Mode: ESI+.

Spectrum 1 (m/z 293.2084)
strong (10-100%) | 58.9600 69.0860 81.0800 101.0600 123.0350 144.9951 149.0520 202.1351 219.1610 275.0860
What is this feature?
No annotation. tR 682 s.

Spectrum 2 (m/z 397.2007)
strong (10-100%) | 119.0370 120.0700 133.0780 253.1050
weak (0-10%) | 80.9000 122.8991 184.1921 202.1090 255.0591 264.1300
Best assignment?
Composition C24H29O5+; not identified further. A better scan would help confirm this. Much of the strong signal is not assigned to this ion. tR 682 s.

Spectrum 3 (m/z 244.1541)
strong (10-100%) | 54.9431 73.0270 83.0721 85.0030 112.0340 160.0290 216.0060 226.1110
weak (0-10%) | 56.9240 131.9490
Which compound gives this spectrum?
Tentative composition C12H22NO4+. Much of the strong signal is not assigned to this ion. tR 687 s.

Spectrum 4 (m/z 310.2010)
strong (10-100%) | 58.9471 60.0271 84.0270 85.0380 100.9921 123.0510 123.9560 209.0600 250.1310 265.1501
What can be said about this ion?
Tentative composition C17H28NO4+. Much of the strong signal is not assigned to this ion. tR 687 s.

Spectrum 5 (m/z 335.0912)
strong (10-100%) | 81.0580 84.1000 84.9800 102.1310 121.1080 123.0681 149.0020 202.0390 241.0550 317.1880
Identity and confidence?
No annotation. tR 687 s.

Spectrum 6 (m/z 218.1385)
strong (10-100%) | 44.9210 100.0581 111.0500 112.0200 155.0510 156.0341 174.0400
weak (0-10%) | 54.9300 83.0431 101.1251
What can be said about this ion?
Tentative composition C10H20NO4+. Much of the strong signal is not assigned to this ion. tR 687 s.

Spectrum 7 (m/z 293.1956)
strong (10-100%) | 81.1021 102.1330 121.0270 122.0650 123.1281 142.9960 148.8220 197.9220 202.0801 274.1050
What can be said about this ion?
Not annotated. tR 688 s.

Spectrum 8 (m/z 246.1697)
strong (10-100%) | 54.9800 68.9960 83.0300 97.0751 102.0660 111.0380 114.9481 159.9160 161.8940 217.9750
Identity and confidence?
Tentative composition C12H24NO4+. A better scan would help confirm this. Much of the strong signal is not assigned to this ion. tR 688 s.

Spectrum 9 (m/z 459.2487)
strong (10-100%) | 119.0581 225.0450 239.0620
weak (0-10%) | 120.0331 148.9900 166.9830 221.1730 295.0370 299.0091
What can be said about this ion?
Likely aluminium adduct ion: AlC18H39N3O7Na+. A better scan would help confirm this. Estimated probability 0.69. tR 688 s.

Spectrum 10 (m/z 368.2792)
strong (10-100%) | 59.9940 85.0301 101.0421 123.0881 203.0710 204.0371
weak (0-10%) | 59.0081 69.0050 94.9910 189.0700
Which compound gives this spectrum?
Tentative composition C21H38NO4+. Much of the strong signal is not assigned to this ion. tR 689 s.

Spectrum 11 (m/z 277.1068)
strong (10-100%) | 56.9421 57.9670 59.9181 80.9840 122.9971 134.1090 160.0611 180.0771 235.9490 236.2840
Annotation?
Tentative composition C15H17O5+. A better scan would help confirm this. Much of the strong signal is not assigned to this ion. tR 689 s.

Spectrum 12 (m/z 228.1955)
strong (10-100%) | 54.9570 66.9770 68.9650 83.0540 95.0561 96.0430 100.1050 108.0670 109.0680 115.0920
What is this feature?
Tentative composition C13H26NO2+. Much of the strong signal is not assigned to this ion. tR 690 s.

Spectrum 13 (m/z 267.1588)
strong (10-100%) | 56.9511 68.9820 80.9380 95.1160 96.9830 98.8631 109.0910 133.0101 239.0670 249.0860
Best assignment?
Tentative composition C15H23O4+. Much of the strong signal is not assigned to this ion. tR 692 s.

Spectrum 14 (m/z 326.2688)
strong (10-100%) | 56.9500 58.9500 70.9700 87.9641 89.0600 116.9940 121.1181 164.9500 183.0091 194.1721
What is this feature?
Tentative composition C19H36NO3+. Much of the strong signal is not assigned to this ion. tR 692 s.

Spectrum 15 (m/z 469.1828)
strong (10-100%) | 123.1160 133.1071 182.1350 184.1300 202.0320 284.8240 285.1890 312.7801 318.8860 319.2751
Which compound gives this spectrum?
Tentative composition C24H30NaO8+. This ion alone may not settle the call. tR 695 s.

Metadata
Source: Homo sapiens
MS platform: Orbitrap Eclipse
Material: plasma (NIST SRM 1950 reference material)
Method: MS/MS in quadrupole linear ion trap
Title: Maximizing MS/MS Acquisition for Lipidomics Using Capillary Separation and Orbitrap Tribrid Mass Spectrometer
